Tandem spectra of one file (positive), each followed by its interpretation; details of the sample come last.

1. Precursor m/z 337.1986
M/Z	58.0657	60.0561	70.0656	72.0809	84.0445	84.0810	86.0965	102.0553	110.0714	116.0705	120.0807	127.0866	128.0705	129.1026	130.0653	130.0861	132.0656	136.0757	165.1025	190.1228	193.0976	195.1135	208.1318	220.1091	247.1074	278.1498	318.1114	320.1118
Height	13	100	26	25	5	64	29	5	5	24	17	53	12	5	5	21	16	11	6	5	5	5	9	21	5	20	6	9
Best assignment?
Small ions: 165.1025 C9H13N2O+, 132.0656 C5H10NO3+, 130.0653 C9H8N+, 127.0866 C6H11N2O+, 120.0807 C8H10N+, 116.0705 C5H10NO2+, 86.0965 C5H12N+, 84.0810 C5H10N+, 84.0445 C4H6NO+, 72.0809 C4H10N+, 70.0656 C4H8N+, 58.0657 C3H8N+. Often a marker: 120.0807 (phenylalanine immonium), 86.0965 (leucine or isoleucine immonium), 84.0810 (lysine or pipecolate immonium); isomers are possible. Observed at 71 s.

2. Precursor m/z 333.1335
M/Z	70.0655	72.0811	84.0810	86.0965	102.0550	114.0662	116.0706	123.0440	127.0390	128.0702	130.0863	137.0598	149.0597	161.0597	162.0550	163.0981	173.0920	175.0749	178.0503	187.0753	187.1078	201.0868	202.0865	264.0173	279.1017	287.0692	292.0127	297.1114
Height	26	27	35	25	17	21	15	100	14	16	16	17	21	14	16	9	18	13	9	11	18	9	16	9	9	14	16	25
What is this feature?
Losses from the precursor: 2 H2O to 297.1114, C6H10O4 to 187.0753. Small ions: 173.0920 C7H13N2O3+, 130.0863 C6H12NO2+, 116.0706 C5H10NO2+, 114.0662 C4H8N3O+, 102.0550 C4H8NO2+, 86.0965 C5H12N+, 84.0810 C5H10N+, 72.0811 C4H10N+, 70.0655 C4H8N+. Often a marker: 86.0965 (leucine or isoleucine immonium), 84.0810 (lysine or pipecolate immonium), 70.0655 (proline immonium); isomers are possible. Observed at 71 s.

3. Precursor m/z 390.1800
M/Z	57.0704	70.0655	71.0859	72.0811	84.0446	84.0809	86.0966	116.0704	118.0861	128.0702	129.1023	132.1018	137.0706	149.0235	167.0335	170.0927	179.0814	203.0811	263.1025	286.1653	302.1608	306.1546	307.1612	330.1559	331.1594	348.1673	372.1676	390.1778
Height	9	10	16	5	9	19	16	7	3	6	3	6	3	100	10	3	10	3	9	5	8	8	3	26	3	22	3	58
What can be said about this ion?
Small ions: 116.0704 C5H10NO2+, 86.0966 C5H12N+, 84.0809 C5H10N+, 84.0446 C4H6NO+, 72.0811 C4H10N+, 71.0859 C5H11+, 70.0655 C4H8N+, 57.0704 C4H9+. Often a marker: 86.0966 (leucine or isoleucine immonium), 84.0809 (lysine or pipecolate immonium); isomers are possible. Observed at 71 s.

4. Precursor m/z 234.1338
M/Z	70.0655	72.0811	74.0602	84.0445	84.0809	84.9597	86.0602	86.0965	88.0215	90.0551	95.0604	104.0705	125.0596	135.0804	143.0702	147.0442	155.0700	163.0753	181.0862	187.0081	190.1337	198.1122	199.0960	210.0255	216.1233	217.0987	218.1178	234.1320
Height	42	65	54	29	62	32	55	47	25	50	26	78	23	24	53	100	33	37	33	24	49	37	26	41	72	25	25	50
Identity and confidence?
Losses from the precursor: H2O to 216.1233, 2 H2O to 198.1122, C3H9NO2 to 143.0702, C6H10O5 to 72.0811. Small ions: 104.0705 C4H10NO2+, 95.0604 C5H7N2+, 90.0551 C3H8NO2+, 86.0965 C5H12N+, 86.0602 C4H8NO+, 84.0809 C5H10N+, 84.0445 C4H6NO+, 74.0602 C3H8NO+, 72.0811 C4H10N+, 70.0655 C4H8N+. Often a marker: 86.0965 (leucine or isoleucine immonium), 84.0809 (lysine or pipecolate immonium), 84.0445 (glutamate or glutamine fragment); isomers are possible. Observed at 72 s.

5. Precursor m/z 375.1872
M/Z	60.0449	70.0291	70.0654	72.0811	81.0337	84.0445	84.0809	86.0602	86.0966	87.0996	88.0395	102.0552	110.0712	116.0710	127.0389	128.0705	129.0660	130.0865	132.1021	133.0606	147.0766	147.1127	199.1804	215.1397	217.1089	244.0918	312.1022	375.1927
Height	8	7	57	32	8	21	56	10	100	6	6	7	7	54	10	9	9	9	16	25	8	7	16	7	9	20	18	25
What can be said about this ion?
C15H27N4O7+; most likely C15H26N4O7 as [M+H]+. No structure assigned. Observed at 73 s.
Ranked candidates for C15H26N4O7 [M+H]+: Gln-Asp-Ile, CCC(C)C(NC(=O)C(CC(=O)O)NC(=O)C(N)CCC(N)=O)C(=O)O (0.07) | Asn-Glu-Ile, CCC(C)C(NC(=O)C(CCC(=O)O)NC(=O)C(N)CC(N)=O)C(=O)O (0.03) | something else (0.90)
Fragment ions: 244.0918 C9H14N3O5+ | 215.1397 C10H19N2O3+ | 199.1804 C11H23N2O+ | 147.1127 C6H15N2O2+ | 147.0766 C5H11N2O3+ | 133.0606 C4H9N2O3+ | 132.1021 C6H14NO2+ | 130.0865 C6H12NO2+ | 129.0660 C5H9N2O2+ | 128.0705 C6H10NO2+ | 127.0389 C6H7O3+ | 116.0710 C5H10NO2+ | 110.0712 C5H8N3+ | 102.0552 C4H8NO2+ | 88.0395 C3H6NO2+ | 86.0966 C5H12N+ | 86.0602 C4H8NO+ | 84.0809 C5H10N+ | 84.0445 C4H6NO+ | 81.0337 C5H5O+ | 72.0811 C4H10N+ | 70.0654 C4H8N+ | 70.0291 C3H4NO+ | 60.0449 C2H6NO+

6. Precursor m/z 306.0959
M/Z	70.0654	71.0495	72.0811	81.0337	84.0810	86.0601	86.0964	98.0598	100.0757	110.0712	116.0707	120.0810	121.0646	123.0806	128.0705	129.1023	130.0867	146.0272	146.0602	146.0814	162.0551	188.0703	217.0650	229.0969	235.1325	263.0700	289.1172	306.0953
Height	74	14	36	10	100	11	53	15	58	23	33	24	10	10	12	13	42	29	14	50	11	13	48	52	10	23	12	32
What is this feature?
Best ion formula, uncertain: C15H16NO6+. This ion alone may not settle the call. Observed at 73 s.
Fragment ions: 306.0953 C15H16NO6+ precursor | 188.0703 C11H10NO2+ | 162.0551 C9H8NO2+ | 146.0602 C9H8NO+ | 128.0705 C6H10NO2+ | 123.0806 C8H11O+ | 121.0646 C8H9O+ | 120.0810 C8H10N+ | 116.0707 C5H10NO2+ | 100.0757 C5H10NO+ | 98.0598 C5H8NO+ | 86.0601 C4H8NO+ | 84.0810 C5H10N+ | 81.0337 C5H5O+ | 72.0811 C4H10N+ | 71.0495 C4H7O+ | 70.0654 C4H8N+

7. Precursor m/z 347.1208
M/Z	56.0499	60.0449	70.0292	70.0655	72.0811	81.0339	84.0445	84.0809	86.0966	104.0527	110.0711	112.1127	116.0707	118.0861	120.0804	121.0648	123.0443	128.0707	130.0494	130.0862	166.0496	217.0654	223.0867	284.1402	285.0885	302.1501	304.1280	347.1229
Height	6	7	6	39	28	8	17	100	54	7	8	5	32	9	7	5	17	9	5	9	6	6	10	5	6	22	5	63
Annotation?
Small ions: 130.0494 C5H8NO3+, 128.0707 C6H10NO2+, 123.0443 C7H7O2+, 121.0648 C8H9O+, 120.0804 C8H10N+, 118.0861 C5H12NO2+, 116.0707 C5H10NO2+, 112.1127 C7H14N+, 110.0711 C5H8N3+, 86.0966 C5H12N+, 84.0809 C5H10N+, 84.0445 C4H6NO+, 81.0339 C5H5O+, 72.0811 C4H10N+, 70.0655 C4H8N+, 70.0292 C3H4NO+, 60.0449 C2H6NO+, 56.0499 C3H6N+. Often a marker: 86.0966 (leucine or isoleucine immonium), 84.0809 (lysine or pipecolate immonium), 84.0445 (glutamate or glutamine fragment); isomers are possible. Observed at 73 s.

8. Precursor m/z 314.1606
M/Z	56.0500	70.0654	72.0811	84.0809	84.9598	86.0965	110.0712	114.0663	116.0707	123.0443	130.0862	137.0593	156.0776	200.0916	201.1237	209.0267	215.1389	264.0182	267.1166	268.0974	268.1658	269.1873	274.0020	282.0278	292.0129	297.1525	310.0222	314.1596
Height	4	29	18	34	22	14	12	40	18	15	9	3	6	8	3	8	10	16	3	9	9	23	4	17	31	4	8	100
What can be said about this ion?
Best ion formula, uncertain: C16H20N5O2+. The call may need more than this one scan. Observed at 73 s.
Fragment ions: 314.1596 C16H20N5O2+ precursor | 156.0776 C6H10N3O2+ | 137.0593 C8H9O2+ | 130.0862 C6H12NO2+ | 123.0443 C7H7O2+ | 116.0707 C5H10NO2+ | 114.0663 C4H8N3O+ | 110.0712 C5H8N3+ | 86.0965 C5H12N+ | 84.0809 C5H10N+ | 72.0811 C4H10N+ | 70.0654 C4H8N+ | 56.0500 C3H6N+

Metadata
Organism or sample type: Mus musculus
MS platform: Q Exactive
Preparation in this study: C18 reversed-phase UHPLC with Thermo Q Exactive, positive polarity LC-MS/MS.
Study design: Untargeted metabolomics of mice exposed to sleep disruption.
Treatment: sleep disruption (group not specified)
Method: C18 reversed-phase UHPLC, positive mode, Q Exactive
Strain: C57BL/6N
Dataset: ONR MouseStudy
Repository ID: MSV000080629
